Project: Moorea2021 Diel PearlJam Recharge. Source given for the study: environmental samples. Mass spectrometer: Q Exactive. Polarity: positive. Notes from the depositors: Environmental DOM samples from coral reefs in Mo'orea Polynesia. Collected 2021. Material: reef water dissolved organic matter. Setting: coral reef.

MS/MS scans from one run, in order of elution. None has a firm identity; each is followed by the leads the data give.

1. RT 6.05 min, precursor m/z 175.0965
strong (>30%): 111.0442 [C6H7O2+] 115.0755 [C6H11O2+ from *CCCCC(=O)OC] 129.0547 [C6H9O3+] 143.0704 [C7H11O3+]
medium (5-30%): 83.0493 [C5H7O+] 97.0649 [C6H9O+] 161.0810 [C7H13O4+]
weak (<5%): 147.0804
Result: Likely Dimethyl adipate, COC(=O)CCCCC(=O)OC (C8H14O4, [M+H]+). Class: Fatty Acyls.
Structure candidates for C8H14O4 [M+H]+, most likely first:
Dimethyl adipate, COC(=O)CCCCC(=O)OC (0.75)
none of these (0.25)

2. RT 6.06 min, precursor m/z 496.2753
strong (>30%): 155.0704 [C8H11O3+] 173.0810 [C8H13O4+] 217.1073 [C10H17O5+] 433.2076 [C20H33O10+]
medium (5-30%): 111.0442 [C6H7O2+] 235.1166 261.1336 [C12H21O6+] 323.1690 345.1563 389.1812 496.2772 [precursor]
weak (<5%): 129.0549 199.0966 [C10H15O4+] 397.1650 461.1765
Result: Ion formula probably C22H42NO11+.

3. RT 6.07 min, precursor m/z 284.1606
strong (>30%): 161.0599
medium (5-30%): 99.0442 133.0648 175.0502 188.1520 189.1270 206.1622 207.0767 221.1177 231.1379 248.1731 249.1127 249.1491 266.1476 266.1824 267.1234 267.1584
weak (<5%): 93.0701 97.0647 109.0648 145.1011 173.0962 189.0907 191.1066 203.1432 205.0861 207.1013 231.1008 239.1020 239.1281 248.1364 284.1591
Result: Candidate ion formulas, none certain: C13H22N3O4+ 0.86. If right, neutral C13H21N3O4, [M+H]+. If C13H22N3O4+: fragment formulas: 207.0767 C10H11N2O3+, 161.0599 C10H9O2+, 133.0648 C9H9O+, 99.0442 C5H7O2+, 97.0647 C6H9O+.

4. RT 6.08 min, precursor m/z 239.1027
strong (>30%): 175.0504 [C9H7N2O2+] 207.0766 [C10H11N2O3+]
medium (5-30%): 147.0554 [C8H7N2O+]
weak (<5%): 111.0805 123.0805 179.0822 193.0610 [C9H9N2O3+]
Result: Ion C11H15N2O4+, likely [M+H]+ of C11H14N2O4; structure open. Class: Benzene and substituted derivatives.
Structure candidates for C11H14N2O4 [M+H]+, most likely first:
Obtucarbamate A, COC(=O)Nc1ccc(C)c(NC(=O)OC)c1 (0.18)
Obtucarbamate B, COC(=O)Nc1cccc(NC(=O)OC)c1C (0.07)
none of these (0.75)

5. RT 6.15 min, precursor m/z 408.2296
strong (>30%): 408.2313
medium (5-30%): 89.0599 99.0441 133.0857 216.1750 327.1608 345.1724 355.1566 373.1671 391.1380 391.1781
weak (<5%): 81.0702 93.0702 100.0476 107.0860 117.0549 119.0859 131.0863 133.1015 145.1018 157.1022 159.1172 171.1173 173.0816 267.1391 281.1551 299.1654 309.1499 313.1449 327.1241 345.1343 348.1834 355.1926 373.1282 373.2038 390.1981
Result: Low-mass fragments fit 171.1173 C13H15+, 159.1172 C12H15+, 145.1018 C11H13+, 133.1015 C10H13+, 133.0857 C6H13O3+, 119.0859 C9H11+, 117.0549 C5H9O3+, 107.0860 C8H11+, 99.0441 C5H7O2+, 93.0702 C7H9+, 89.0599 C4H9O2+, 81.0702 C6H9+. Often a marker: 133.0857 (polyethylene glycol unit), 89.0599 (polyethylene glycol unit); isomers are possible.

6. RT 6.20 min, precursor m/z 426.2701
strong (>30%): 99.0442 [C5H7O2+] 111.0442 [C6H7O2+] 173.0811 [C8H13O4+] 217.1069 [C10H17O5+] 275.1492
medium (5-30%): 83.0493 [C5H7O+] 96.0809 101.0598 [C5H9O2+] 117.0910 [C6H13O2+] 129.0547 [C6H9O3+] 155.0704 [C8H11O3+] 169.0861 [C9H13O3+] 187.0967 [C9H15O4+] 193.1437 [C9H21O4+] 245.1386 303.1825 345.1702 363.1824 373.1651 391.1370 391.1758 408.2401 409.1474 409.1870
weak (<5%): 81.0701 89.0599 [C4H9O2+] 99.0804 [C6H11O+] 143.1064 [C8H15O2+] 199.0962 299.1647 327.1594 331.1540 345.1326 355.1541 363.1428 409.2424
Result: Ion C19H40NO9+, likely [M+NH4]+ of C19H36O9; structure open.

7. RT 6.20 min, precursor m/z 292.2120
strong (>30%): 113.0597 [C6H9O2+] 159.0654 [C7H11O4+]
medium (5-30%): 95.0858 [C7H11+] 99.0443 [C5H7O2+] 99.0805 [C6H11O+] 101.0235 [C4H5O3+] 117.0910 [C6H13O2+] 121.1011 [C9H13+] 127.0755 [C7H11O2+] 131.0705 [C6H11O3+] 133.1012 [C10H13+] 141.0549 [C7H9O3+] 141.0910 [C8H13O2+] 151.0753 [C9H11O2+] 175.1336 [C9H19O3+] 217.1077 229.1242 246.1166 247.1540 [C12H23O5+] 257.1393 260.1284 274.1460 274.2138 275.1241 275.1517
weak (<5%): 109.0652 [C7H9O+] 123.0803 [C8H11O+] 150.0551 151.1112 [C10H15O+] 153.0912 [C9H13O2+] 157.1019 [C12H13+] 169.1216 171.1167 199.1334 [C11H19O3+] 274.1059 274.1836
Result: Ion C14H30NO5+, likely [M+NH4]+ of C14H26O5; structure open.

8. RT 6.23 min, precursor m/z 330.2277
strong (>30%): 99.0442 [C5H7O2+] 127.0756 [C7H11O2+] 137.1324 [C10H17+] 165.0911 [C10H13O2+] 167.1068 [C10H15O2+] 183.1014 [C10H15O3+] 211.0964 227.1281 [C12H19O4+] 235.1326 [C14H19O3+] 249.1487 [C15H21O3+] 267.1238 267.1599 [C15H23O4+] 277.1441 285.1699 [C15H25O5+] 295.1548 295.1914 [C17H27O4+] 313.1648
medium (5-30%): 93.0701 [C7H9+] 107.0855 [C8H11+] 109.0651 [C7H9O+] 119.0857 [C9H11+] 123.0805 [C8H11O+] 137.0962 [C9H13O+] 153.0913 [C9H13O2+] 193.0863 203.1067 203.1441 [C14H19O+] 217.1226 [C14H17O2+] 221.1177 231.1391 [C15H19O2+] 253.1443 [C14H21O4+] 259.1700 [C17H23O2+] 263.1290 277.1803 [C17H25O3+] 295.1187 313.1283
Result: Ion formula probably C17H32NO5+.
Structure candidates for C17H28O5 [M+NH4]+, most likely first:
Arteether, CCOC1OC2OC3(C)CCC4C(C)CCC(C1C)C24OO3 (0.19)
none of these (0.81)

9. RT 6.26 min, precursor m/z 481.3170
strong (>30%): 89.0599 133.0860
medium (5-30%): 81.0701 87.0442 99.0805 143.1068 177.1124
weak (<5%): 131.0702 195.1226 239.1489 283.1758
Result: Candidate ion formulas, none certain: C27H45O7+ 0.65. If C27H45O7+: main product ions: 283.1758 C12H27O7+, 239.1489 C10H23O6+, 143.1068 C8H15O2+, 99.0805 C6H11O+, 87.0442 C4H7O2+, 81.0701 C6H9+.

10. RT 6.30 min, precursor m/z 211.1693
strong (>30%): 105.0336 105.0699 [C8H9+] 107.0856 [C8H11+] 149.0598 175.1482 [C13H19+]
medium (5-30%): 79.0545 [C6H7+] 81.0701 [C6H9+] 93.0699 [C7H9+] 95.0492 [C6H7O+] 95.0856 [C7H11+] 109.1013 [C8H13+] 119.0856 123.1169 [C9H15+] 125.0962 [C8H13O+] 133.1012 [C10H13+] 135.1169 [C10H15+] 147.1170 [C11H15+] 151.1119 [C10H15O+] 193.1231 193.1586 [C13H21O+] 211.1694 [precursor]
weak (<5%): 87.0805 [C5H11O+] 97.0649 99.0441 [C5H7O2+] 99.0805 [C6H11O+] 109.0649 121.1013 [C9H13+] 137.0961 [C9H13O+] 151.0756 153.0909 153.1274 165.1276 [C11H17O+]
Result: Ion C13H23O2+, likely [M+H]+ of C13H22O2; structure open.

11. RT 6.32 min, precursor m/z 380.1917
strong (>30%): 87.0442 [C4H7O2+] 155.0704 [C8H11O3+] 173.0810 [C8H13O4+] 191.0915 [C8H15O5+] 259.1177 [C12H19O6+]
medium (5-30%): 105.0547 [C4H9O3+] 173.1172 [C9H17O3+] 217.1062 241.1060 277.1285 [C12H21O7+] 299.1647 345.1679 363.1432 363.1806
weak (<5%): 129.0913 317.1389 317.1753 327.1593
Result: Likely CC(O)CC(=O)OC(C)CC(=O)OC(C)CC(=O)OC(C)CC(=O)O (C16H26O9, [M+NH4]+).
Structure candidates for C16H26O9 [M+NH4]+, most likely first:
CC(O)CC(=O)OC(C)CC(=O)OC(C)CC(=O)OC(C)CC(=O)O (0.70)
none of these (0.30)

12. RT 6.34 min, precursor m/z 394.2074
strong (>30%): 99.0442 [C5H7O2+] 155.0704 [C8H11O3+] 173.0811 [C8H13O4+] 217.1073 [C10H17O5+]
medium (5-30%): 83.0492 [C5H7O+] 111.0442 [C6H7O2+] 161.0811 [C7H13O4+] 187.0967 [C9H15O4+] 231.1221 [C11H19O5+] 261.1333 [C12H21O6+] 313.1436 331.1542 341.1379 359.1504 359.1837 377.1602
weak (<5%): 101.0598 129.0547 [C6H9O3+] 199.0958 [C10H15O4+] 285.1488 315.1438 [C15H23O7+] 341.1760 376.1772 377.1979
Result: Ion C17H32NO9+, likely [M+NH4]+ of C17H28O9; structure open.

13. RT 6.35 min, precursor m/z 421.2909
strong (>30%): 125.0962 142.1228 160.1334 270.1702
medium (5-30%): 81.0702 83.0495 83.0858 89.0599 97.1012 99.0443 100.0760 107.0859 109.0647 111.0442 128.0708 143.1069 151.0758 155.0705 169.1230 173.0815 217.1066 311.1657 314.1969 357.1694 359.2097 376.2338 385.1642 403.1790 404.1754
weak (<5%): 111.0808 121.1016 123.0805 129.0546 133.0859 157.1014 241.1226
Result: Mass differences fit C2H7N to 376.2338. Low-mass fragments fit 173.0815 C8H13O4+, 169.1230 C10H17O2+, 160.1334 C8H18NO2+, 155.0705 C8H11O3+, 151.0758 C9H11O2+, 143.1069 C8H15O2+, 142.1228 C8H16NO+, 128.0708 C6H10NO2+, 125.0962 C8H13O+, 111.0442 C6H7O2+, 109.0647 C7H9O+, 107.0859 C8H11+, 100.0760 C5H10NO+, 99.0443 C5H7O2+, 97.1012 C7H13+, 89.0599 C4H9O2+, 83.0858 C6H11+, 83.0495 C5H7O+, 81.0702 C6H9+. Candidate ion formulas, none certain: C20H41N2O7+ 0.18.

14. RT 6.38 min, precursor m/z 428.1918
strong (>30%): 173.0811 [C8H13O4+] 329.1754 333.1331 [C18H21O6+] 347.1489 [C19H23O6+] 347.1861 357.1710 365.1597 [C19H25O7+] 375.1371 375.1847 393.1490 393.1926 411.1592
medium (5-30%): 99.0442 [C5H7O2+] 107.0855 [C8H11+] 109.0649 [C7H9O+] 173.0964 [C12H13O+] 187.1118 [C13H15O+] 231.1018 [C14H15O3+] 241.1233 243.1387 [C16H19O2+] 255.1387 [C17H19O2+] 259.1325 [C16H19O3+] 269.1541 [C18H21O2+] 273.1484 [C17H21O3+] 297.1484 [C19H21O3+] 301.1435 [C18H21O4+] 301.1797 [C19H25O3+] 315.1234 [C18H19O5+] 315.1594 [C19H23O4+] 319.1543 [C18H23O5+] 329.1384 [C19H21O5+] 333.1700 [C19H25O5+] 351.1440 [C18H23O7+] 365.1976 379.1385 [C19H23O8+] 411.2049
Result: Ion C20H30NO9+, likely [M+NH4]+ of C20H26O9; structure open.

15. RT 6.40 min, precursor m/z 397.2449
strong (>30%): 207.0770 [C10H11N2O3+] 224.1032 [C10H14N3O3+]
medium (5-30%): 81.0702 [C6H9+] 83.0857 [C6H11+] 93.0702 [C7H9+] 95.0857 [C7H11+] 107.0857 [C8H11+] 109.0651 [C7H9O+] 111.0806 [C7H11O+] 119.0858 [C9H11+] 128.1070 [C7H14NO+] 129.0907 [C7H13O2+] 133.1014 [C10H13+] 146.1177 [C7H16NO2+] 149.0713 [C8H9N2O+] 157.1017 [C12H13+] 163.1117 [C11H15O+] 175.0505 [C9H7N2O2+] 177.0914 [C11H13O2+] 181.0976 [C9H13N2O2+] 201.1274 [C14H17O+] 243.1387 [C16H19O2+] 255.1383 [C17H19O2+] 259.1323 [C16H19O3+] 287.1640 301.1438 315.1607 316.1625 333.1707 334.1721 344.1573 352.1841 361.1629 362.1689 379.1739 380.1786
Result: Ion C19H33N4O5+, likely [M+NH4]+ of C19H29N3O5; structure open.

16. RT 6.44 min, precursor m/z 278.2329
strong (>30%): 115.0755 [C6H11O2+]
medium (5-30%): 81.0701 [C6H9+] 95.0858 [C7H11+] 97.0649 [C6H9O+] 101.0599 [C5H9O2+] 111.0442 [C6H7O2+] 129.0547 [C6H9O3+] 141.0911 [C8H13O2+] 151.0754 155.0705 157.1227 185.1171 199.1325 233.1751 [C12H25O4+] 243.1592 261.1335
weak (<5%): 83.0493 99.0806 [C6H11O+] 109.1013 123.0807 147.0653 173.0812 220.1422 260.1301 260.1661
Result: Ion C14H32NO4+, likely [M+NH4]+ of C14H28O4; structure open.
